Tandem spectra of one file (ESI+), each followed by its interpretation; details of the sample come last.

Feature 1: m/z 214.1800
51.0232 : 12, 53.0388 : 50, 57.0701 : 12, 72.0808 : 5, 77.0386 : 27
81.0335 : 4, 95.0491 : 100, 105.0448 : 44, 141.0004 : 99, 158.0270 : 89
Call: Ion formula C12H24NO2+; adduct and structure open. Another ion of the same compound would help confirm this. Some main peaks are unassigned, so the spectrum may be mixed. The spectrum may be mixed. RT 1.1 min. Collision energy 57.

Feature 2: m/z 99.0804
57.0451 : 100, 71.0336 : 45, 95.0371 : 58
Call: Best ion formula, uncertain: C6H11O+. May be an in-source fragment. The spectrum may be mixed. RT 1.1 min. Collision energy 57.

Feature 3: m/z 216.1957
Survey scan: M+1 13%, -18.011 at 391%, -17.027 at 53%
53.0388 : 20 C4H5+, 55.0545 : 26 C4H7+, 69.0700 : 13 C5H9+, 83.0855 : 11 C6H11+, 95.0492 : 35 C6H7O+
105.0447 : 15, 142.9959 : 28, 160.0221 : 26, 198.1853 : 53 C12H24NO+, 216.1958 : 100 precursor
Call: Best ion formula, uncertain: C12H26NO2+. RT 1.1 min. Collision energy 57.

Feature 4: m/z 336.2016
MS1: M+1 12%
95.0857 : 26 C7H11+, 97.0648 : 100 C6H9O+, 99.0443 : 32 C5H7O2+, 101.0602 : 83 C5H9O2+, 109.0644 : 21 C7H9O+
115.0756 : 75 C6H11O2+, 123.0801 : 57 C8H11O+, 157.0857 : 21 C8H13O3+, 169.0859 : 44 C9H13O3+, 222.7949 : 18
Call: C15H30NO7+; most likely C15H26O7 as [M+NH4]+. No structure assigned. RT 1.2 min. Collision energy 57.

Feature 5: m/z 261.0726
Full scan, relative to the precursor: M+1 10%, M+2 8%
55.0181 : 29 C3H3O+, 84.0445 : 13 C4H6NO+, 130.0322 : 100 C5H8NOS+, 261.0725 : 12 precursor
Call: Best ion formula, uncertain: C10H17N2O2S2+. Class: Carboxylic acids and derivatives. RT 1.2 min. Collision energy 57.

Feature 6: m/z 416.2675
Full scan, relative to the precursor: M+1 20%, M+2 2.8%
57.0702 : 15 C4H9+, 71.0858 : 6 C5H11+, 89.0598 : 31 C4H9O2+, 104.9007 : 5, 119.0859 : 5 C9H11+
133.0863 : 6 C6H13O3+, 151.0964 : 46 C6H15O4+, 179.8346 : 4, 257.2464 : 5, 319.2842 : 100 C18H39O4+
Call: [M+NH4]+ of C18H38O7S; a weak lead is 2-[2-(2-dodecoxyethoxy)ethoxy]ethyl hydrogen sulfate, CCCCCCCCCCCCOCCOCCOCCOS(=O)(=O)O or something close to it. Class: Organic sulfuric acids and derivatives. RT 1.2 min. Collision energy 57.
Candidates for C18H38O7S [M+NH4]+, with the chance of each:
- 2-[2-(2-dodecoxyethoxy)ethoxy]ethyl hydrogen sulfate, CCCCCCCCCCCCOCCOCCOCCOS(=O)(=O)O, p=67%
- other, p=33%

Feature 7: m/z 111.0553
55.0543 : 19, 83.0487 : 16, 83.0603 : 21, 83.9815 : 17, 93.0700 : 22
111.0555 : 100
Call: C5H7N2O+; most likely C5H6N2O as [M+H]+. No structure assigned. The spectrum may be mixed. RT 1.4 min. Collision energy 57.

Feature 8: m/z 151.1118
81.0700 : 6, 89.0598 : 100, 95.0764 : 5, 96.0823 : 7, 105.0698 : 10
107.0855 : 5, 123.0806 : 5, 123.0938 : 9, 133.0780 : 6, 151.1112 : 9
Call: Ion formula C10H15O+; adduct and structure open. The spectrum may be mixed. RT 1.4 min. Collision energy 57.

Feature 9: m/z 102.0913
58.0653 : 84 C3H8N+, 60.0446 : 75 C2H6NO+, 60.0809 : 35 C3H10N+, 72.0808 : 20 C4H10N+, 74.0964 : 100 C4H12N+
102.0916 : 15 precursor
Call: Best ion formula, uncertain: C5H12NO+. The spectrum may be mixed. RT 1.4 min. Collision energy 57.

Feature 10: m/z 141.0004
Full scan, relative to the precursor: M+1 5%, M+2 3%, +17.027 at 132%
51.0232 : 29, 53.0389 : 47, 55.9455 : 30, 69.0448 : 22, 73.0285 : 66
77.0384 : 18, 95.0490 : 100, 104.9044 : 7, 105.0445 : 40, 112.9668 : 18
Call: Ion formula C6H5O2S+; adduct and structure open. Some main peaks are unassigned, so the spectrum may be mixed. RT 1.4 min. Collision energy 57.

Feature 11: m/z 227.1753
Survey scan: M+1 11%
55.0544 : 36 C4H7+, 69.0698 : 4, 79.0541 : 4, 83.0853 : 8 C6H11+, 85.0645 : 8 C5H9O+
96.0806 : 6 C6H10N+, 100.1121 : 100 C6H14N+, 114.0914 : 5 C6H12NO+, 209.1651 : 26 C12H21N2O+, 227.1754 : 91 precursor
Call: Best ion formula, uncertain: C12H23N2O2+. RT 1.5 min. Collision energy 57.

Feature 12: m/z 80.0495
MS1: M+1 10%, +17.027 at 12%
53.0388 : 3 C4H5+, 53.9828 : 1, 80.0495 : 100 precursor
Call: Ion formula C5H6N+; adduct and structure open. May be an in-source fragment. RT 1.5 min. Collision energy 57.

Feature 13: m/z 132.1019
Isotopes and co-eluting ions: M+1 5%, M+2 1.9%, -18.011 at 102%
56.3044 : 12, 72.0809 : 14 C4H10N+, 86.0966 : 100 C5H12N+
Call: [M+H]+ of C6H13NO2; a weak lead is Leucine, CC(C)CC(N)C(=O)O or something close to it. Class: Carboxylic acids and derivatives. RT 1.5 min. Collision energy 57.
Candidates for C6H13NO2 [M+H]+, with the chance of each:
- Leucine, CC(C)CC(N)C(=O)O, p=27%
- Isoleucine, CCC(C)C(N)C(=O)O, p=9%
- other, p=64%

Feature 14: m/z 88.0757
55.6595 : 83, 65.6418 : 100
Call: Ion formula C4H10NO+; adduct and structure open. This scan alone may not settle the call. Some main peaks are unassigned, so the spectrum may be mixed. The spectrum may be mixed. RT 1.5 min. Collision energy 57.

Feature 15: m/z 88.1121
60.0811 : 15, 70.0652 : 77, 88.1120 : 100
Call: C5H14N+; most likely C5H13N as [M+H]+. No structure assigned. The spectrum may be mixed. RT 1.5 min. Collision energy 57.

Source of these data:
Acquired on: Thermo Q Exactive HF hybrid Orbitrap
Run type: blank
Study: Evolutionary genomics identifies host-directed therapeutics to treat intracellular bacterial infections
